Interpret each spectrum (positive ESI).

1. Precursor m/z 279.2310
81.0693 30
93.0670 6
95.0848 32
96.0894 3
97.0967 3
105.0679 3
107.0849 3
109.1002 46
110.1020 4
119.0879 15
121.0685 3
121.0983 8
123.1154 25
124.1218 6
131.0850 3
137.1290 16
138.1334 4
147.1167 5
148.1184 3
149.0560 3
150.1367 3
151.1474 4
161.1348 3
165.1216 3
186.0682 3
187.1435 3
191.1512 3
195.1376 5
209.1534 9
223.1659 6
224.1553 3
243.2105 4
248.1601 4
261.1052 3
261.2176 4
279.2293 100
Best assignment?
The ion is C18H31O2+. Class: Fatty Acyls. This scan alone may not settle the call. (p = 0.98). Eluted at 8.9 min.
Annotated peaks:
- 81.0693 C6H9+
- 95.0848 C7H11+
- 107.0849 C8H11+
- 109.1002 C8H13+
- 123.1154 C9H15+
- 131.0850 C10H11+
- 147.1167 C11H15+
- 151.1474 C11H19+
- 195.1376 C12H19O2+ (loss of C6H12)
- 209.1534 C13H21O2+ (loss of C5H10)
- 243.2105 C18H27+ (loss of 2 H2O)
- 279.2293 C18H31O2+ precursor

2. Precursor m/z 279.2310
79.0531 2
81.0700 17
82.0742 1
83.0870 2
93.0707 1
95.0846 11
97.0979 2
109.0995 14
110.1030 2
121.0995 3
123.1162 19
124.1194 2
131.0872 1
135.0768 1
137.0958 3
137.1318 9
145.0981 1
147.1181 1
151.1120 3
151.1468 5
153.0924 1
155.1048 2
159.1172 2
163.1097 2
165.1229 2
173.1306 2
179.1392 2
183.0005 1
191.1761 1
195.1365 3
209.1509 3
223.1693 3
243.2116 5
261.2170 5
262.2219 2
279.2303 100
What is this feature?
The ion is C18H31O2+. This scan alone may not settle the call. (p = 0.97). Eluted at 8.9 min.
Annotated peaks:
- 79.0531 C6H7+
- 81.0700 C6H9+
- 95.0846 C7H11+
- 123.1162 C9H15+
- 137.0958 C9H13O+
- 137.1318 C10H17+
- 151.1120 C10H15O+
- 151.1468 C11H19+
- 195.1365 C12H19O2+ (loss of C6H12)
- 279.2303 C18H31O2+ precursor

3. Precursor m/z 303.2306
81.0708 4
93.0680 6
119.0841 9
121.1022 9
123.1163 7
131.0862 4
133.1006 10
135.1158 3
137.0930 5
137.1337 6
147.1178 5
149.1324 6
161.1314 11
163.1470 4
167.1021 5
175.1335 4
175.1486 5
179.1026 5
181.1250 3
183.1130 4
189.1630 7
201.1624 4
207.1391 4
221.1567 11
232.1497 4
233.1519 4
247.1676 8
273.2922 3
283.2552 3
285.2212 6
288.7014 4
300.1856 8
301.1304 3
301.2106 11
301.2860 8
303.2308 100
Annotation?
The ion is C20H31O2+. Eluted at 8.9 min.

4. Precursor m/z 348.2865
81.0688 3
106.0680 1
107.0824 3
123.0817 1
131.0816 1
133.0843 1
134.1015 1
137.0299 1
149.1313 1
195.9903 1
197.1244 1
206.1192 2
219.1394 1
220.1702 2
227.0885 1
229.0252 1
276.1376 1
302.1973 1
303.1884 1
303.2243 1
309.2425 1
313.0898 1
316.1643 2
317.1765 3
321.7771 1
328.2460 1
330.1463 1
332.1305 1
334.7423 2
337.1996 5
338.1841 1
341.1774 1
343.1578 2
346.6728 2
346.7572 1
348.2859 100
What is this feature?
The ion is C20H39NNaO2+. This ion alone may not settle the call. Eluted at 8.9 min.

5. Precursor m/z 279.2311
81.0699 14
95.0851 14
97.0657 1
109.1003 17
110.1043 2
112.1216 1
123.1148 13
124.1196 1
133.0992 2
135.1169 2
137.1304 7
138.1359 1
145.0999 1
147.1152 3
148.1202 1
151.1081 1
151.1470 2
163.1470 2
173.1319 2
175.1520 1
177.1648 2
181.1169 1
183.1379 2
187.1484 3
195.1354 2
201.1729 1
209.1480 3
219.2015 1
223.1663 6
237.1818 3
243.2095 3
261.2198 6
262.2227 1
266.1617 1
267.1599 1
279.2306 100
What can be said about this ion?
The ion is C18H31O2+. Class: Fatty Acyls. (p = 1.00). Eluted at 8.9 min.
Annotated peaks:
- 81.0699 C6H9+
- 95.0851 C7H11+
- 109.1003 C8H13+
- 135.1169 C10H15+
- 145.0999 C11H13+
- 147.1152 C11H15+
- 151.1470 C11H19+
- 163.1470 C12H19+
- 183.1379 C11H19O2+ (loss of C7H12)
- 243.2095 C18H27+ (loss of 2 H2O)
- 261.2198 C18H29O+ (loss of H2O)
- 279.2306 C18H31O2+ precursor

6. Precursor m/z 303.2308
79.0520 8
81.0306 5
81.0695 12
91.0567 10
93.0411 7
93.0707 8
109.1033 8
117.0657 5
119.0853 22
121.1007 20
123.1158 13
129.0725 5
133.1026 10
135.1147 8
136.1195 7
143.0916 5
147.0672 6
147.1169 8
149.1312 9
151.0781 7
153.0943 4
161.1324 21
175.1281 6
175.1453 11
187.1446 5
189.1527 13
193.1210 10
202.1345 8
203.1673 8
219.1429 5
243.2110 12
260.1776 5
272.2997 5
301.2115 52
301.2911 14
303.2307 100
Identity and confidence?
The ion is C20H31O2+. Eluted at 8.9 min.

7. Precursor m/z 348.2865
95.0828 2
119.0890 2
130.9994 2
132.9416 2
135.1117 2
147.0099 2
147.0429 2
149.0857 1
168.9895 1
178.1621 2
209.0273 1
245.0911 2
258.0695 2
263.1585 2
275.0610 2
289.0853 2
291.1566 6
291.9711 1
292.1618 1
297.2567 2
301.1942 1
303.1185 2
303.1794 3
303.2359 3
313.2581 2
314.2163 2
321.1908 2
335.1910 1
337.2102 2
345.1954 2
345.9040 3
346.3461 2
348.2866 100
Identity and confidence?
The ion is C20H39NNaO2+. This ion alone may not settle the call. Eluted at 8.9 min.

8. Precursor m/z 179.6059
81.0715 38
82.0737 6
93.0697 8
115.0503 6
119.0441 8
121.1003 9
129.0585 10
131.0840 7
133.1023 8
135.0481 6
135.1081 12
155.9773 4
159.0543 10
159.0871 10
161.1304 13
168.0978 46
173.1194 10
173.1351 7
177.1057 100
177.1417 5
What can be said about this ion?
Unknown. Eluted at 8.9 min.

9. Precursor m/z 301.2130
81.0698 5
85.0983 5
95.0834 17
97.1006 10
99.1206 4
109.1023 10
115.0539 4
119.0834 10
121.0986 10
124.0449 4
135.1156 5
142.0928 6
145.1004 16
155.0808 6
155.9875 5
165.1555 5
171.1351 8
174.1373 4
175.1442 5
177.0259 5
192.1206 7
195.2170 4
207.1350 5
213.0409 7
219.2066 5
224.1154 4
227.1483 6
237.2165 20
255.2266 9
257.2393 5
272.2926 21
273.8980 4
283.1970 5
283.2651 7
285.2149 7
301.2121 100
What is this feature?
Best ion formula, uncertain: C18H30NaO2+. Eluted at 8.9 min.

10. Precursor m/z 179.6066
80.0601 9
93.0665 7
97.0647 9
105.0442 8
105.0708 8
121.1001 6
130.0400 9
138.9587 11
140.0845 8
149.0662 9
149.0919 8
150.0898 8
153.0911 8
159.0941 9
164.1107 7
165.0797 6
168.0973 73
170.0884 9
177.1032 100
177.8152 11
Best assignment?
Not annotated. Eluted at 8.9 min.

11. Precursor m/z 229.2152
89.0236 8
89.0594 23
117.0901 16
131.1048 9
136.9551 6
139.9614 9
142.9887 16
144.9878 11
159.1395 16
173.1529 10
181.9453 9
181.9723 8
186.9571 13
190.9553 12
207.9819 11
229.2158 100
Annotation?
Ion C14H29O2+, likely [M+H]+ of C14H28O2; structure open. Eluted at 9.0 min.

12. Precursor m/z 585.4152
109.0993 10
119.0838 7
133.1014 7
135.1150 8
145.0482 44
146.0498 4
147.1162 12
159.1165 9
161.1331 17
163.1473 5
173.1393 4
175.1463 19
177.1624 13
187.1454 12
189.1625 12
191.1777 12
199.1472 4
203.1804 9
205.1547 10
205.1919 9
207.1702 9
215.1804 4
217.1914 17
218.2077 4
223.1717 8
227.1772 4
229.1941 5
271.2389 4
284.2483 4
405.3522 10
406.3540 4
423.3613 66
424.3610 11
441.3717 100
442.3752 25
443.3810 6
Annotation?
Best ion formula, uncertain: C36H57O6+. This scan alone may not settle the call. (p = 0.85). Eluted at 9.0 min.
Annotated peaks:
- 133.1014 C10H13+
- 145.0482 C6H9O4+
- 147.1162 C11H15+
- 159.1165 C12H15+
- 163.1473 C12H19+
- 177.1624 C13H21+
- 189.1625 C14H21+
- 191.1777 C14H23+
- 199.1472 C15H19+
- 229.1941 C17H25+
- 423.3613 C30H47O+
- 441.3717 C30H49O2+

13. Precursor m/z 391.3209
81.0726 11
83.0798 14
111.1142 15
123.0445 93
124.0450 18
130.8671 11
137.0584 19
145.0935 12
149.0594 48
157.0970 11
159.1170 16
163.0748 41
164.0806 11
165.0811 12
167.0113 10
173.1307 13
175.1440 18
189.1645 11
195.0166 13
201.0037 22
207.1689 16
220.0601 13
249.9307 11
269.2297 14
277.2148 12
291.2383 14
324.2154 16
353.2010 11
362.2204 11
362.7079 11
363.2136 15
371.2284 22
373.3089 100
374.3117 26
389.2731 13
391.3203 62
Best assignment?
Best ion formula, uncertain: C25H43O3+. This scan alone may not settle the call. Eluted at 9.0 min.

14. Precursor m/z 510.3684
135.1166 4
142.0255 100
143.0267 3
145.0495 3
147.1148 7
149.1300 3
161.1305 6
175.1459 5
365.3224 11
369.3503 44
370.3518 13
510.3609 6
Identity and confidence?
Tentatively CC(C)CCCC(C)C1CCC2C3CC=C4CC(OP(=O)(O)OCCN)CCC4(C)C3CCC12C or a related isomer (C29H52NO4P, [M+H]+). This scan alone may not settle the call. (p = 0.54). Eluted at 9.0 min.
Possible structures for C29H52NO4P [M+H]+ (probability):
- CC(C)CCCC(C)C1CCC2C3CC=C4CC(OP(=O)(O)OCCN)CCC4(C)C3CCC12C, p=0.13
- none of these, p=0.87
Annotated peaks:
- 135.1166 C10H15+
- 142.0255 C2H9NO4P+
- 369.3503 C27H45+

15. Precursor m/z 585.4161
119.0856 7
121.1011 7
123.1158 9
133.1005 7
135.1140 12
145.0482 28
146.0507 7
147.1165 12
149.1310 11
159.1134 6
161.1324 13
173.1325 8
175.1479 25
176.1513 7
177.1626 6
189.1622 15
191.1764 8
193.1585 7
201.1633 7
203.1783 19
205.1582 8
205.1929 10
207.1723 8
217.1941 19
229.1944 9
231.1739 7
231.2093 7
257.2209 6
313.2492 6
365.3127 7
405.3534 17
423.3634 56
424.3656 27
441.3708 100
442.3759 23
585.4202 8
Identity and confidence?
Best ion formula, uncertain: C36H57O6+. (p = 0.86). Eluted at 9.0 min.
Annotated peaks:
- 119.0856 C9H11+
- 121.1011 C9H13+
- 123.1158 C9H15+
- 133.1005 C10H13+
- 145.0482 C6H9O4+
- 147.1165 C11H15+
- 149.1310 C11H17+
- 161.1324 C12H17+
- 173.1325 C13H17+
- 175.1479 C13H19+
- 177.1626 C13H21+
- 189.1622 C14H21+
- 193.1585 C13H21O+
- 201.1633 C15H21+
- 203.1783 C15H23+
- 205.1582 C14H21O+
- 207.1723 C14H23O+
- 217.1941 C16H25+
- 229.1944 C17H25+
- 231.1739 C16H23O+
- 231.2093 C17H27+
- 441.3708 C30H49O2+

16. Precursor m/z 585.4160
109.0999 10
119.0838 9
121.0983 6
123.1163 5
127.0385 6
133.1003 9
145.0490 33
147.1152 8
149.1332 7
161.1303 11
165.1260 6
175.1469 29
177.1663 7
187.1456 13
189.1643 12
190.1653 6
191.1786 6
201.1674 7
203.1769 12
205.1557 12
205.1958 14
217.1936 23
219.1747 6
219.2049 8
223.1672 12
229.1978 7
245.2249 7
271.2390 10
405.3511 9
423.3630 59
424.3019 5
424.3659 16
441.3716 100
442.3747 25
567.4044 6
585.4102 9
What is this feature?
Best ion formula, uncertain: C36H57O6+. This scan alone may not settle the call. (p = 0.84). Eluted at 9.0 min.
Annotated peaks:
- 109.0999 C8H13+
- 123.1163 C9H15+
- 127.0385 C6H7O3+
- 133.1003 C10H13+
- 145.0490 C6H9O4+
- 147.1152 C11H15+
- 165.1260 C11H17O+
- 175.1469 C13H19+
- 191.1786 C14H23+
- 217.1936 C16H25+
- 223.1672 C14H23O2+
- 245.2249 C18H29+
- 405.3511 C30H45+
- 441.3716 C30H49O2+
- 585.4102 C36H57O6+ precursor

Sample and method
Species: Mus musculus
Instrument: maXis
Treatment: poly I:C, no Streptococcus
Material: feces
Dataset: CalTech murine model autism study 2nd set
